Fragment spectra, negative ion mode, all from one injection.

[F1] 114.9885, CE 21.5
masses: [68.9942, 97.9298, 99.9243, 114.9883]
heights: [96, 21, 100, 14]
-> Likely inorganic or metal-containing ion. A better scan would help confirm this. Confidence 0.78. The spectrum may be mixed. Elutes at 2036 s.

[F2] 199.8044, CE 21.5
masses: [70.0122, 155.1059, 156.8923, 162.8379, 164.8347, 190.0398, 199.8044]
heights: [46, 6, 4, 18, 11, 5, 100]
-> Likely inorganic or metal-containing ion. A better scan would help confirm this. Confidence 0.78. Elutes at 2036 s.

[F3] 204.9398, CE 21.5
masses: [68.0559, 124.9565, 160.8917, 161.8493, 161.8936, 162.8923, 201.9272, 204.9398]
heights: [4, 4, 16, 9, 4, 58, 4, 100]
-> Likely inorganic or metal-containing ion. Confidence 0.80. Elutes at 2036 s.

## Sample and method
Sample origin: Solanum lycopersicum
Instrument: Thermo Q Exactive Plus Orbitrap
Sample: material: roots; treatment: hypoxia (48 h waterlogging); method: C30 reversed phase, negative mode; strain: Moneymaker; extract: isopropanol/chloroform/methanol lipid extraction
Data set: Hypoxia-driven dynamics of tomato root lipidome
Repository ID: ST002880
